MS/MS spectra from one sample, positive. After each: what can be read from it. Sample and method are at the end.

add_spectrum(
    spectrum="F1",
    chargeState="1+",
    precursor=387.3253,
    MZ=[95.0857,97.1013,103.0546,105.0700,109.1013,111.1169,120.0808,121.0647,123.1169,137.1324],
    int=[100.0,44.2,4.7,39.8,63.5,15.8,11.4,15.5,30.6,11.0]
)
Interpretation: Candidate ion formulas, none certain: C26H43O2+ (score 0.79, explains 81%). Under C26H43O2+: fragment formulas: 137.1324 C10H17+, 123.1169 C9H15+, 121.0647 C8H9O+, 111.1169 C8H15+, 109.1013 C8H13+, 105.0700 C8H9+, 103.0546 C8H7+, 97.1013 C7H13+, 95.0857 C7H11+. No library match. RT 53.2 min.

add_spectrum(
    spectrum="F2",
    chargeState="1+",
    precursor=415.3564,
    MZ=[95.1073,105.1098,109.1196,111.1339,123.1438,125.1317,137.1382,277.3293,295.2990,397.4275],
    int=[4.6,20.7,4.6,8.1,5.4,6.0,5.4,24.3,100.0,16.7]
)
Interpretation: Best ion formula, uncertain: C28H47O2+. A better scan would help confirm this. Estimated probability 0.79. RT 53.2 min.
Annotated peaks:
- 295.2990 C20H39O+
- 125.1317 C9H17+

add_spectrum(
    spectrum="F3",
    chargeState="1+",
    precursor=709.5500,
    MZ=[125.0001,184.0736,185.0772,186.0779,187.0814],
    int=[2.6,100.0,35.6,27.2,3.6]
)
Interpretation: Candidate ion formulas, none certain: C37H78N2O8P+ (score 0.28, explains 92%). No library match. RT 53.4 min.

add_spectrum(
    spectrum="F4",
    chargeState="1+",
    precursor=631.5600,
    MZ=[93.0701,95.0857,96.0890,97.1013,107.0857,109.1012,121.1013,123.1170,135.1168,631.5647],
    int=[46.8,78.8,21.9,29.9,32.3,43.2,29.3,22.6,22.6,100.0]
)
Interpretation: Small ions: 135.1168 C10H15+, 123.1170 C9H15+, 121.1013 C9H13+, 109.1012 C8H13+, 107.0857 C8H11+, 97.1013 C7H13+, 95.0857 C7H11+, 93.0701 C7H9+. No formula scored well. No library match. RT 53.5 min.

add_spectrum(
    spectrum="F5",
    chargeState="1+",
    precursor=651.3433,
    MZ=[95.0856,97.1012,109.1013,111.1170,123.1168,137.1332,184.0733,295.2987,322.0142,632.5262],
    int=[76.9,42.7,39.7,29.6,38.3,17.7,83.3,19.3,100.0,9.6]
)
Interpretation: Small ions: 137.1332 C10H17+, 123.1168 C9H15+, 111.1170 C8H15+, 109.1013 C8H13+, 97.1012 C7H13+, 95.0856 C7H11+. Candidate ion formulas, none certain: C40H47N2O6+ (score 0.09, explains 74%). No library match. RT 53.5 min.

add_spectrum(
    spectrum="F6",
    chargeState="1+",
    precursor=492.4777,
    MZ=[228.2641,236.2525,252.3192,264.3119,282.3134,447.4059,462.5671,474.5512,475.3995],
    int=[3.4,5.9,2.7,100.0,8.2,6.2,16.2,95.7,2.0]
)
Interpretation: Composition C32H62NO2+; not identified further. A better scan would help confirm this. Much of the strong signal is not assigned to this ion. RT 53.8 min.

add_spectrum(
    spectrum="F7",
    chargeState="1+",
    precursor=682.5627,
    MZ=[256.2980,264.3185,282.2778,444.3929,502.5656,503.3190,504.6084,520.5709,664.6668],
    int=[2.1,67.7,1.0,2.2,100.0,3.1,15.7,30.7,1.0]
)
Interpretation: Composition C40H76NO7+; not identified further. A better scan would help confirm this. RT 53.9 min.

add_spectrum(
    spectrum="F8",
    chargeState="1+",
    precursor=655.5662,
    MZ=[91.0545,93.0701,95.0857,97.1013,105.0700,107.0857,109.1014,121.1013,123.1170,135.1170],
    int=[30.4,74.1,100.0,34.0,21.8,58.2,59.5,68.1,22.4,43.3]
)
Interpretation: Likely formula C43H76O5 ([M+H-H2O]+, ion C43H75O4+). Estimated probability 0.75. RT 53.9 min.
Annotated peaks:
- 135.1170 C10H15+
- 123.1170 C9H15+
- 121.1013 C9H13+
- 109.1014 C8H13+
- 107.0857 C8H11+
- 105.0700 C8H9+
- 97.1013 C7H13+
- 95.0857 C7H11+
- 93.0701 C7H9+
- 91.0545 C7H7+

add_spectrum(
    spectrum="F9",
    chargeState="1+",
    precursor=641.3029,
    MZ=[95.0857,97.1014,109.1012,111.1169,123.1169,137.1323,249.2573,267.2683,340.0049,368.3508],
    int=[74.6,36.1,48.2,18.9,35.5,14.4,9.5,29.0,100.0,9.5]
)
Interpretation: Small ions: 137.1323 C10H17+, 123.1169 C9H15+, 111.1169 C8H15+, 109.1012 C8H13+, 97.1014 C7H13+, 95.0857 C7H11+. No formula scored well. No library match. RT 54.4 min.

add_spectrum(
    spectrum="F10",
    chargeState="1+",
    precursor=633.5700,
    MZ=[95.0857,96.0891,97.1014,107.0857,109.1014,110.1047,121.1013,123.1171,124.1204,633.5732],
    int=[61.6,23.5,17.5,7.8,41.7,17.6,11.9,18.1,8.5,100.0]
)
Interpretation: Small ions: 123.1171 C9H15+, 121.1013 C9H13+, 109.1014 C8H13+, 107.0857 C8H11+, 97.1014 C7H13+, 95.0857 C7H11+. No formula scored well. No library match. RT 54.9 min.

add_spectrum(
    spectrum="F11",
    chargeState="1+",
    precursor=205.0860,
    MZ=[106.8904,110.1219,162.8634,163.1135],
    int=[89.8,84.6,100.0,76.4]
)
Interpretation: Best ion formula, uncertain: C12H13O3+. RT 55.7 min.

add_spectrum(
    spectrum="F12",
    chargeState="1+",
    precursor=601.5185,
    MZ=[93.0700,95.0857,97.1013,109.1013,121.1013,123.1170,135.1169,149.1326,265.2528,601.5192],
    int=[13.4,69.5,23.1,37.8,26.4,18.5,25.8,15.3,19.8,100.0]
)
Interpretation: Likely formula C39H70O5 ([M+H-H2O]+, ion C39H69O4+). Estimated probability 0.84. RT 55.9 min.
Annotated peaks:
- 601.5192 precursor
- 265.2528 C18H33O+
- 149.1326 C11H17+
- 135.1169 C10H15+
- 123.1170 C9H15+
- 121.1013 C9H13+
- 109.1013 C8H13+
- 97.1013 C7H13+
- 95.0857 C7H11+
- 93.0700 C7H9+

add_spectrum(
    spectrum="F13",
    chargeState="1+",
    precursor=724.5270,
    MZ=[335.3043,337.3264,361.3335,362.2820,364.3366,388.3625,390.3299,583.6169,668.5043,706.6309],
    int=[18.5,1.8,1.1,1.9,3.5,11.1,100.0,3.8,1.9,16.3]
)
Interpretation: Composition C41H75NO7P+; not identified further. Likely class: Glycerophospholipids. A better scan would help confirm this. Estimated probability 0.97. RT 56.3 min.

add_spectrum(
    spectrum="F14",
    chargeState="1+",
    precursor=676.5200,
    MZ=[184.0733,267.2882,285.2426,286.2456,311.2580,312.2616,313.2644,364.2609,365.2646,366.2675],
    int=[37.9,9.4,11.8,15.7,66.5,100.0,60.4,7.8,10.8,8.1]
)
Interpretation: No formula scored well. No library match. RT 56.5 min.

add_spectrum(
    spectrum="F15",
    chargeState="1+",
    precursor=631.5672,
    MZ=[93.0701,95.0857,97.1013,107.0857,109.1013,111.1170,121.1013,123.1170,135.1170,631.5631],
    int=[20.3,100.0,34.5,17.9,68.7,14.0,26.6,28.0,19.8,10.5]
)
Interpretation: Best ion formula, uncertain: C41H75O4+. RT 56.6 min.
Annotated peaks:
- 631.5631 precursor
- 135.1170 C10H15+
- 123.1170 C9H15+
- 121.1013 C9H13+
- 111.1170 C8H15+
- 109.1013 C8H13+
- 107.0857 C8H11+
- 97.1013 C7H13+
- 95.0857 C7H11+
- 93.0701 C7H9+

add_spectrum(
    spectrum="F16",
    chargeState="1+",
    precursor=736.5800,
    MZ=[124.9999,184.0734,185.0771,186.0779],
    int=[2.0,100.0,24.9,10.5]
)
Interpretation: A weak lead: PC O-32:0;O, C40H82NO8P, [M+H]+. Estimated probability 0.83. RT 56.7 min.
Annotated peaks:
- 184.0734 C5H15NO4P+

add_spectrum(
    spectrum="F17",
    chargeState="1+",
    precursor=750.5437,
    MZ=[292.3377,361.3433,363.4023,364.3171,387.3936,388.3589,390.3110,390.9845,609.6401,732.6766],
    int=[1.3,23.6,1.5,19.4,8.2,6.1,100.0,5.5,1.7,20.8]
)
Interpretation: Composition C43H77NO7P+; not identified further. A better scan would help confirm this. RT 57.1 min.

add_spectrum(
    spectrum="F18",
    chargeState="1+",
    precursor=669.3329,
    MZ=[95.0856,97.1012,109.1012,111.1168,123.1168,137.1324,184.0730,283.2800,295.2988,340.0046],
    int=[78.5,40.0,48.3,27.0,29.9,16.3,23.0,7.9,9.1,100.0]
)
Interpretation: Small ions: 137.1324 C10H17+, 123.1168 C9H15+, 111.1168 C8H15+, 109.1012 C8H13+, 97.1012 C7H13+, 95.0856 C7H11+. No formula scored well. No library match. RT 57.6 min.

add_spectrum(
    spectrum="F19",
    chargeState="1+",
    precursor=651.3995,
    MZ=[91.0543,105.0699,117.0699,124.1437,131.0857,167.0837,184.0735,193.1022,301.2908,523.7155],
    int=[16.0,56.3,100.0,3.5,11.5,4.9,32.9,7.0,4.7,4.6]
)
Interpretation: Small ions: 131.0857 C10H11+, 117.0699 C9H9+, 105.0699 C8H9+, 91.0543 C7H7+. Possible markers: 91.0543 (benzyl or tropylium). Candidate ion formulas, none certain: C36H60O8P+ (score 0.10, explains 75%). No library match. RT 58.4 min.

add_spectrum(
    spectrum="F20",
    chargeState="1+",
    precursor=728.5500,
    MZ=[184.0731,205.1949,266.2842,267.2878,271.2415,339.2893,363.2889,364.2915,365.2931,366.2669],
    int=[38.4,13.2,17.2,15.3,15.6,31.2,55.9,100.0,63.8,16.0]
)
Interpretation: No formula scored well. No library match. RT 58.6 min.

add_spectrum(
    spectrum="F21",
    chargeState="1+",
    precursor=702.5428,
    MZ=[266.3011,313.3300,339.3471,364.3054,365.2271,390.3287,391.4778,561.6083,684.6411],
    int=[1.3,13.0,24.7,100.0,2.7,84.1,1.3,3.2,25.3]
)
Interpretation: Composition C39H77NO7P+; not identified further. A better scan would help confirm this. RT 58.7 min.

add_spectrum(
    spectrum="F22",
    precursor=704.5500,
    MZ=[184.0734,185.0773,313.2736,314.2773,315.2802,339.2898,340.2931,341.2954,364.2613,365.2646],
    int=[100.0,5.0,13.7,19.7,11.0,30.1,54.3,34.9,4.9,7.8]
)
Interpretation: Best ion formula, uncertain: C39H77NO7P+. The selected precursor is its M+2 isotope peak. Estimated probability 0.66. RT 58.9 min.

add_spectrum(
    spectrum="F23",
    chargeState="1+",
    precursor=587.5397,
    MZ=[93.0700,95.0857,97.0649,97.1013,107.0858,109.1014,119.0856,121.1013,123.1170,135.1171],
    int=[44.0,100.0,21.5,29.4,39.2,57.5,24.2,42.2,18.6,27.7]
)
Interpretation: Best ion formula, uncertain: C39H71O3+. Estimated probability 0.71. RT 59.2 min.
Annotated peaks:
- 135.1171 C10H15+
- 123.1170 C9H15+
- 121.1013 C9H13+
- 119.0856 C9H11+
- 109.1014 C8H13+
- 107.0858 C8H11+
- 97.1013 C7H13+
- 97.0649 C6H9O+
- 95.0857 C7H11+
- 93.0700 C7H9+

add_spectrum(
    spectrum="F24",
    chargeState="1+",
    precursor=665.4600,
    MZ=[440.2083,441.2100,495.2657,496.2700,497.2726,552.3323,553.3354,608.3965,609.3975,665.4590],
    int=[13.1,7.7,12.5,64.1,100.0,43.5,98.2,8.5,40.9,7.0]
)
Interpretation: Best ion formula, uncertain: C42H64O4P+. The selected precursor is its M+2 isotope peak. RT 59.8 min.

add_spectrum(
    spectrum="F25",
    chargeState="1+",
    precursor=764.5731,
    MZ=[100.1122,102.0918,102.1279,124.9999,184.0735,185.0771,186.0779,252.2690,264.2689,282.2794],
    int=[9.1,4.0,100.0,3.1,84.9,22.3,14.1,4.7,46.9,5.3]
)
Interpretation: Small ions: 102.1279 C6H16N+, 100.1122 C6H14N+. No formula scored well. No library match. RT 59.8 min.

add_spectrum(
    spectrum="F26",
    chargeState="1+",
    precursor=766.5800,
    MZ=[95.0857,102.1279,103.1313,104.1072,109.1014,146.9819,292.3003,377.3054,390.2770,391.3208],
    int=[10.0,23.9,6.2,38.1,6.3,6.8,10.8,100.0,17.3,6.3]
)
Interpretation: Small ions: 109.1014 C8H13+, 104.1072 C5H14NO+, 102.1279 C6H16N+, 95.0857 C7H11+. Possible markers: 104.1072 (choline). No formula scored well. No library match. RT 60.0 min.

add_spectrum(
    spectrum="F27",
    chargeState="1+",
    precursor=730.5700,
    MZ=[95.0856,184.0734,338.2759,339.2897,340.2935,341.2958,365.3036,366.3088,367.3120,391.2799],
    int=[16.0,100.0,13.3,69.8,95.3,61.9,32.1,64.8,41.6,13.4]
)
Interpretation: Small ions: 95.0856 C7H11+. No formula scored well. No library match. RT 60.2 min.

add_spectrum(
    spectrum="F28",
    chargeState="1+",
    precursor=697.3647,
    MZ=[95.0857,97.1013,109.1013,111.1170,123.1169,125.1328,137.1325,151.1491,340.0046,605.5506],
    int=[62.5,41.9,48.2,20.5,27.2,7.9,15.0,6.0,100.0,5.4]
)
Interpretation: Small ions: 151.1491 C11H19+, 137.1325 C10H17+, 125.1328 C9H17+, 123.1169 C9H15+, 111.1170 C8H15+, 109.1013 C8H13+, 97.1013 C7H13+, 95.0857 C7H11+. No formula scored well. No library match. RT 60.4 min.

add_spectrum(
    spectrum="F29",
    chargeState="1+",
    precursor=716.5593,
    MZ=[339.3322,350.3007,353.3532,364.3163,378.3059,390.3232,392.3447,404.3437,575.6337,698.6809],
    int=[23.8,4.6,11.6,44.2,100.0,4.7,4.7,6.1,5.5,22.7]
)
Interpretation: Composition C40H79NO7P+; not identified further. A better scan would help confirm this. RT 60.4 min.

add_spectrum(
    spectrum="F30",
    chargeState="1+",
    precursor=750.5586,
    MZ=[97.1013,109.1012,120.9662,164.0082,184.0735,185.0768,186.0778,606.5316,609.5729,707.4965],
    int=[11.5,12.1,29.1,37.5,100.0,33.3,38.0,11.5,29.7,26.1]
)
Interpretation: Small ions: 109.1012 C8H13+, 97.1013 C7H13+. No formula scored well. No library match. RT 60.5 min.

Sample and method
Organism or sample type: Homo sapiens
MS platform: LTQ Orbitrap Velos
Treatment: icMERS-CoV infection
Extract: MPLEx chloroform/methanol, lipid phase
Time: 12 h
Material: primary human airway epithelial cells
Method: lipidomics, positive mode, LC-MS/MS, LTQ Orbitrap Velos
Data set: Primary human airway epithelial cells lipidome response to an icMERS coronavirus
Keywords: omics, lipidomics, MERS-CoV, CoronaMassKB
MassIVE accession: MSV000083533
